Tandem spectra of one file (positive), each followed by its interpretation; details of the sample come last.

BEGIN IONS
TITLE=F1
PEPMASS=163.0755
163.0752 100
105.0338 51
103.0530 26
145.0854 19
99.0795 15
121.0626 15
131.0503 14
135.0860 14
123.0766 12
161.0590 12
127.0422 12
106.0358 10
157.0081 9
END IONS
Likely formula C10H10O2 ([M+H]+, ion C10H11O2+). Elutes at 2.4 min.

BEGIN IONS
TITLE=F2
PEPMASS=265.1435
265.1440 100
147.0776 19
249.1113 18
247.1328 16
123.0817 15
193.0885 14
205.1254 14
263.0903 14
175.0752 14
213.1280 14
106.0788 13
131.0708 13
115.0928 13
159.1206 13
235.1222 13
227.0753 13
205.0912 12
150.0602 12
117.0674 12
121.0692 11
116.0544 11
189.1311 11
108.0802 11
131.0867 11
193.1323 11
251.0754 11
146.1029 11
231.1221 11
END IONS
Likely formula C15H20O4 ([M+H]+, ion C15H21O4+). Some main peaks are unassigned, so the spectrum may be mixed. Elutes at 2.5 min.

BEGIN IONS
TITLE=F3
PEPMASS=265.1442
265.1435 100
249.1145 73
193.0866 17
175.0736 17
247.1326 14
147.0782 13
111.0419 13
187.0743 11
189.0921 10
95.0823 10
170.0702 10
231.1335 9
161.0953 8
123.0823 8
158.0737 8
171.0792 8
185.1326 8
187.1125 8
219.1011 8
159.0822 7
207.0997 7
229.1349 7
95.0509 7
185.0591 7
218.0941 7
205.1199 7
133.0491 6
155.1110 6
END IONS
The ion is C15H21O4+. A better scan would help confirm this. Elutes at 2.6 min.

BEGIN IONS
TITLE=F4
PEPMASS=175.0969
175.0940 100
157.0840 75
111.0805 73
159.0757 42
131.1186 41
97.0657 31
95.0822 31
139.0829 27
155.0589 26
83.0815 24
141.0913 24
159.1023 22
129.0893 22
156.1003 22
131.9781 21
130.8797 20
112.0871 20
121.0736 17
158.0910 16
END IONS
Precursor loses CH2O2 + H2O to 111.0805. Small ions: 159.1023 C8H15O3+, 141.0913 C8H13O2+, 97.0657 C6H9O+. Elutes at 2.7 min.

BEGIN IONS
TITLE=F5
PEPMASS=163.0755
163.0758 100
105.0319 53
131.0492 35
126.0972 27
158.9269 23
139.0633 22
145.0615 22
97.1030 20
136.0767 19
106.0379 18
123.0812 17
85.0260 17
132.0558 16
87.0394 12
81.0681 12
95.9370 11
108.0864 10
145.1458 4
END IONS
Likely formula C10H10O2 ([M+H]+, ion C10H11O2+). Some main peaks are unassigned, so the spectrum may be mixed. Elutes at 2.8 min.

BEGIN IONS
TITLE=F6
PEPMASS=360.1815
163.0750 100 C10H11O2+
181.0494 64 C9H9O4+
105.0321 38
164.0821 19
325.0962 16
167.0723 14 C12H9N+•
182.0536 9
207.1375 8 C13H19O2+
163.1045 7
344.0865 7
309.1648 7
343.1044 7
127.0759 7 C7H11O2+
91.0553 6
109.0649 6 C7H9O+
163.9783 6
315.1639 6
248.0983 6
223.0614 6 C11H11O5+
291.2372 6
294.0949 6
149.0588 6 C9H9O2+
233.1209 6
102.0838 6
137.0616 6
286.0936 6
112.0802 6
116.0694 6
END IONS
Tentative composition C20H26NO5+. Elutes at 2.8 min.
Possible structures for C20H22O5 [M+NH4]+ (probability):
21% Di(propylene glycol) dibenzoate, CC(COCC(C)OC(=O)c1ccccc1)OC(=O)c1ccccc1
4% 2-(2-benzoyloxypropoxy)propyl benzoate, CC(COC(=O)c1ccccc1)OCC(C)OC(=O)c1ccccc1
75% something else

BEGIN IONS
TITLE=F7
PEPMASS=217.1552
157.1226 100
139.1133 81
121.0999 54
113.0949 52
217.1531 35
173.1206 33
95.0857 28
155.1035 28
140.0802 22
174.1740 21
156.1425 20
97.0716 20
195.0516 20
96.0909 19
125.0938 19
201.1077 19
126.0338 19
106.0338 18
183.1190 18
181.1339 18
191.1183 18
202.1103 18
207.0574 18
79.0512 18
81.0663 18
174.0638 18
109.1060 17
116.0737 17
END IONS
Tentative composition C10H21N2O3+. Some main peaks are unassigned, so the spectrum may be mixed. Elutes at 2.9 min.

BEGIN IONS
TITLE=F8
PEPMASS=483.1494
181.0497 100 C9H9O4+
267.1566 13
182.0542 12
343.1027 12 C15H19O9+
231.0666 9 C13H11O4+
151.0379 9
241.0708 6 C11H13O6+
137.0599 5 C8H9O2+
199.0633 5
325.0913 5 C15H17O8+
265.1405 4
232.0646 3
313.0952 3
344.1071 3
249.0713 3
283.0820 3
295.0794 3
323.1465 3
208.0670 3
242.0710 2
109.0266 2
175.0353 2
155.0687 2
481.2487 2
207.0621 2
233.0735 2
151.0731 2
481.2816 2
END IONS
Tentatively 4-Hydroxy-2-methoxyphenol 1-O-(6-O-syringoyl)glucoside, COc1cc(O)ccc1OC1OC(COC(=O)c2cc(OC)c(O)c(OC)c2)C(O)C(O)C1O or a related isomer (C22H26O12, [M+H]+). Likely class: Tannins. Elutes at 2.9 min.
Possible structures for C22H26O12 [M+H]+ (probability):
20% 4-Hydroxy-2-methoxyphenol 1-O-(6-O-syringoyl)glucoside, COc1cc(O)ccc1OC1OC(COC(=O)c2cc(OC)c(O)c(OC)c2)C(O)C(O)C1O
11% COc1cc(OC2OC(COC(=O)c3cc(OC)c(O)c(OC)c3)C(O)C(O)C2O)ccc1O
69% something else

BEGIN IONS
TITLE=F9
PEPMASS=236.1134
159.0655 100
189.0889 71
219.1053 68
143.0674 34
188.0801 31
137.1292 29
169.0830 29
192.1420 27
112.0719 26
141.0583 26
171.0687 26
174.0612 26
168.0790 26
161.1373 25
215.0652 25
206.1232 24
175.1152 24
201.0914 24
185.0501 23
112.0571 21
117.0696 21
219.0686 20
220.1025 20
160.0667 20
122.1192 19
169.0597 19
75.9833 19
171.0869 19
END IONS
Tentative composition C9H18NO6+. A better scan would help confirm this. Some main peaks are unassigned, so the spectrum may be mixed. Elutes at 3.0 min.

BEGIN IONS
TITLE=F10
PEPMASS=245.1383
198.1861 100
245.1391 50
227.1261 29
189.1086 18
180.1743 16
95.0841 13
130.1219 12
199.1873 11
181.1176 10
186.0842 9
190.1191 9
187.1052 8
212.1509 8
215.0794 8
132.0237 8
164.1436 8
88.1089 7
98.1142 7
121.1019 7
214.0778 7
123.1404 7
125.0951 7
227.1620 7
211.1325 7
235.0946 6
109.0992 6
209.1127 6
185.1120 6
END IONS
Tentative composition C12H21O5+. A better scan would help confirm this. Some main peaks are unassigned, so the spectrum may be mixed. Elutes at 3.1 min.

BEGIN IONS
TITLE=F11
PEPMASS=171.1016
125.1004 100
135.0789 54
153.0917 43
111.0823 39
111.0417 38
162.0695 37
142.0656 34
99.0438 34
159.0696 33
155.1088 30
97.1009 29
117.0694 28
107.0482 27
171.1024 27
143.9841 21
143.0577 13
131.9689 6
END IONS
The ion is C9H15O3+. Some main peaks are unassigned, so the spectrum may be mixed. Elutes at 3.2 min.

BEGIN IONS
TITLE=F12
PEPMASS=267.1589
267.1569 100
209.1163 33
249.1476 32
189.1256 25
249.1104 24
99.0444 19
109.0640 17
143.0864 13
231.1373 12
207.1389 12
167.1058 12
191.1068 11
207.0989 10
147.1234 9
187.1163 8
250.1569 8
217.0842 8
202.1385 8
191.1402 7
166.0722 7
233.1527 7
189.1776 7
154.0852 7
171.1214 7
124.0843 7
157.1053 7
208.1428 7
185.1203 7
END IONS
Precursor loses H2O to 249.1476, 2 H2O to 231.1373. Small ions: 147.1234 C5H15N4O+, 99.0444 C5H7O2+. Elutes at 3.2 min.

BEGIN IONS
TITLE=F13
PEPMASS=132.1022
86.0955 100 C5H12N+
132.1017 91 precursor
86.1127 17
87.0987 13
112.9405 12
113.9610 9
85.0095 9
85.9800 9
114.0969 3
END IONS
Likely formula C6H13NO2 ([M+H]+, ion C6H14NO2+). A better scan would help confirm this. Elutes at 3.2 min.
Possible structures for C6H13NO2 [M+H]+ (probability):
19% Leucine, CC(C)CC(N)C(=O)O
4% Isoleucine, CCC(C)C(N)C(=O)O
77% something else

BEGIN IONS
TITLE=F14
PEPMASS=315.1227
149.0600 100 C9H9O2+
150.0627 22
105.0329 16 C7H5O+
107.0495 12 C7H7O+
133.0641 12 C9H9O+
151.0376 6
223.0751 5 C15H11O2+
99.0439 5 C5H7O2+
237.0931 4
280.1408 4
279.1446 4
191.1022 4
212.0759 4
296.1939 4
297.1490 3
195.0820 3
304.1458 3
261.1704 3
241.0819 3
263.1633 3
81.8809 3
195.1337 3
141.0865 3
253.1680 3
100.9182 3
133.0999 3
95.0861 3
173.1202 3
END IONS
Likely formula C18H18O5 ([M+H]+, ion C18H19O5+). A better scan would help confirm this. Elutes at 3.4 min.
Possible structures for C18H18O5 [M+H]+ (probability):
17% Diethylene glycol dibenzoate, O=C(OCCOCCOC(=O)c1ccccc1)c1ccccc1
83% something else

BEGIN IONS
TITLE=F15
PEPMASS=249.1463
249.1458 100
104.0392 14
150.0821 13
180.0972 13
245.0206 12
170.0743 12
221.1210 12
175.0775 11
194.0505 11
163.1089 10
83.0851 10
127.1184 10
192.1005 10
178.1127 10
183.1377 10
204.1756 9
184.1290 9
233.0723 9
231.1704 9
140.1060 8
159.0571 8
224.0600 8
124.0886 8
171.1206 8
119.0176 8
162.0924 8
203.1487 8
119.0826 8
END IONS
Tentative composition C13H22NaO3+. A better scan would help confirm this. Elutes at 3.5 min.

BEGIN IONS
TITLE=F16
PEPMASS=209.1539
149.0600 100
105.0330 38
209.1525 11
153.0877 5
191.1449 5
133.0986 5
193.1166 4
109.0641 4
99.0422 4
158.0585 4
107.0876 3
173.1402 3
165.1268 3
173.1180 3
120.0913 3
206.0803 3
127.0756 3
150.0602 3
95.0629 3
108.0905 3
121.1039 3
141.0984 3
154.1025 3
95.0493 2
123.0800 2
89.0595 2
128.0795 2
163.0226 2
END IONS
Tentative composition C13H21O2+. Some main peaks are unassigned, so the spectrum may be mixed. Elutes at 3.6 min.

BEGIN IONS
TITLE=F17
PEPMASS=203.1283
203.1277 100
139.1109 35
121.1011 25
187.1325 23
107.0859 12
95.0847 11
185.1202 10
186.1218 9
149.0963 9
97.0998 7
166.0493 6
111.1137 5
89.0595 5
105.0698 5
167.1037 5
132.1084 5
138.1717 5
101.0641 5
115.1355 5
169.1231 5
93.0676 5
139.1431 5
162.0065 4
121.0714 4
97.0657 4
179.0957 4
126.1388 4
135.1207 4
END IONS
The ion is C10H19O4+. Elutes at 3.6 min.

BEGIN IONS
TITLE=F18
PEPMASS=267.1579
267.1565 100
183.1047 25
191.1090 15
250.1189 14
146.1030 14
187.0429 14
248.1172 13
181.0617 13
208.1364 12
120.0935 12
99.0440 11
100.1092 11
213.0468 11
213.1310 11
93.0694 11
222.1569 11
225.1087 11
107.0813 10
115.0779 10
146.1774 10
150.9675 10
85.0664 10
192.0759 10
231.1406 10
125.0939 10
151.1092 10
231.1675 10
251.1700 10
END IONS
Tentative composition C13H24NaO4+. A better scan would help confirm this. Elutes at 3.6 min.

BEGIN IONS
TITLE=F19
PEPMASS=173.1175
95.0847 100 C7H11+
155.1082 79
113.0965 61 C7H13O+
137.0956 36 C9H13O+
93.0708 30 C7H9+
109.1013 28 C8H13+
109.0641 16 C7H9O+
156.1110 16
173.1172 15 precursor
96.0871 14
139.1102 10
113.0568 9
89.0224 9 C3H5O3+
127.1197 9
163.0760 9
101.0601 8 C5H9O2+
156.0631 8
88.0233 7
99.0776 7
129.0488 7
94.0732 7
119.0883 7
131.1028 7
139.1431 7
141.9426 6
110.1036 6
120.0848 5
138.0992 5
END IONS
Likely formula C9H16O3 ([M+H]+, ion C9H17O3+). Elutes at 3.6 min.

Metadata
Species: Homo sapiens
Acquired on: maXis
Preparation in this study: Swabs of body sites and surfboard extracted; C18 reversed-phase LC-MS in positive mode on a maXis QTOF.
Material: skin swab: Head
Method: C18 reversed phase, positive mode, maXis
Project: Surferbiome Ireland
Tags: surfer, american gut
